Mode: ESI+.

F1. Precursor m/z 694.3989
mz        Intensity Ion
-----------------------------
87.044    16        C4H7O2+
89.059    11        C4H9O2+
103.039   100       C4H7O3+
131.070   11        C6H11O3+
133.086   19
147.044   14        C9H7O2+
147.065   21        C6H11O4+
175.096   9         C8H15O4+
191.091   9         C8H15O5+
207.122   8         C9H19O5+
231.138   73        C15H19O2+
232.141   12
235.117   13        C10H19O6+
275.164   79        C17H23O3+
276.167   15
293.174   19        C17H25O4+
319.190   41        C19H27O4+
320.193   9
337.200   8         C19H29O5+
363.216   35        C21H31O5+
364.220   8
659.363   12        C33H55O13+
ID: Ion C33H60NO14+, likely [M+NH4]+ of C33H56O14; structure open. A better scan would help confirm this. Confidence 0.78. RT = 6.3 min

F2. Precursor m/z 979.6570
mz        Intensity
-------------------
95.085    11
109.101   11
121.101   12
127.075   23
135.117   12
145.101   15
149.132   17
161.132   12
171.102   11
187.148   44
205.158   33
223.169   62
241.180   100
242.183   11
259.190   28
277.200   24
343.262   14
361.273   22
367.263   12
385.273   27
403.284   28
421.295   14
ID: Fragments with one fitting formula: 171.102 C9H15O3+, 161.132 C12H17+, 149.132 C11H17+, 145.101 C11H13+, 135.117 C10H15+, 127.075 C7H11O2+, 121.101 C9H13+, 109.101 C8H13+, 95.085 C7H11+. RT = 6.6 min

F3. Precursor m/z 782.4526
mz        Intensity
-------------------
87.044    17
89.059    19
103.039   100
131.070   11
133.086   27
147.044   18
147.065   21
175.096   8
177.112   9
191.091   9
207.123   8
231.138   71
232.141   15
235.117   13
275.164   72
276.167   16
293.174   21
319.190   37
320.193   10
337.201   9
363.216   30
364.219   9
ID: Fragments with one fitting formula: 131.070 C6H11O3+, 103.039 C4H7O3+, 89.059 C4H9O2+, 87.044 C4H7O2+. Often a marker: 89.059 (polyethylene glycol unit); isomers are possible. RT = 6.4 min

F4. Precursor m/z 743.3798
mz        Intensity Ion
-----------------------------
87.044    1         C4H7O2+
89.059    3         C4H9O2+
95.085    1         C7H11+
99.044    1         C5H7O2+
99.080    1         C6H11O+
103.039   1         C4H7O3+
104.107   2
123.080   1         C8H11O+
131.070   1         C6H11O3+
133.086   5
143.106   1         C8H15O2+
149.096   1         C10H13O+
151.075   1         C9H11O2+
163.112   1         C11H15O+
167.106   1         C10H15O2+
177.112   1         C8H17O4+
181.122   1         C11H17O2+
189.127   1         C13H17O+
217.106   1         C10H17O5+
261.133   1         C12H21O6+
349.186   1         C16H29O8+
743.381   100       C35H60NaO15+ precursor
ID: Ion C35H60NaO15+, likely [M+Na]+ of C35H60O15; structure open. This ion alone may not settle the call. Confidence 0.84. RT = 6.4 min

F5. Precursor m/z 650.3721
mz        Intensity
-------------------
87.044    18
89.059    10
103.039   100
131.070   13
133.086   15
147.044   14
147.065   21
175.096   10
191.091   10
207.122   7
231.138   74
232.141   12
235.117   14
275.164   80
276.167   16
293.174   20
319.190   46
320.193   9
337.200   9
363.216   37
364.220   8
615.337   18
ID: Fragments with one fitting formula: 131.070 C6H11O3+, 103.039 C4H7O3+, 89.059 C4H9O2+, 87.044 C4H7O2+. RT = 6.3 min

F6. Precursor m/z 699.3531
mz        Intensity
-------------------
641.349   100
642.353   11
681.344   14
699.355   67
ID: Tentative formulas, best first: C43H47N4O5+ (score 0.13, explains 100%). RT = 6.3 min

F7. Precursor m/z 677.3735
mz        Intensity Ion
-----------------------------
59.049    11        C3H7O+
87.044    29        C4H7O2+
89.059    44        C4H9O2+
103.039   80        C4H7O3+
103.075   9         C5H11O2+
117.091   24        C6H13O2+
131.070   18        C6H11O3+
133.086   51
147.044   31        C9H7O2+
147.065   14        C6H11O4+
161.096   11        C11H13O+
175.097   10        C8H15O4+
175.133   10        C9H19O3+
177.112   20        C8H17O4+
205.122   14        C13H17O2+
231.138   100       C15H19O2+
232.141   8
249.148   11        C15H21O3+
275.164   72        C17H23O3+
293.174   15        C17H25O4+
319.190   24        C19H27O4+
363.217   17        C21H31O5+
ID: Best ion formula, uncertain: C33H57O14+. Confidence 0.55. RT = 6.4 min

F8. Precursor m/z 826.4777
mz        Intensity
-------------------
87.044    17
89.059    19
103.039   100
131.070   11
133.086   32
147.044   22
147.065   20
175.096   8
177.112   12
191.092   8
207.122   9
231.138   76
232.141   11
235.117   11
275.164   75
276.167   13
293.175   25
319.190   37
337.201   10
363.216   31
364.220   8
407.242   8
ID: Fragments with one fitting formula: 131.070 C6H11O3+, 103.039 C4H7O3+, 89.059 C4H9O2+, 87.044 C4H7O2+. Often a marker: 89.059 (polyethylene glycol unit); isomers are possible. RT = 6.5 min

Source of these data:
Sample origin: Ostreopsis
Mass spectrometer: LTQ Orbitrap Elite
Sample: material: culture supernatant; method: HCD 25 fragmentation; extract: PPL solid phase extraction at pH 8
Data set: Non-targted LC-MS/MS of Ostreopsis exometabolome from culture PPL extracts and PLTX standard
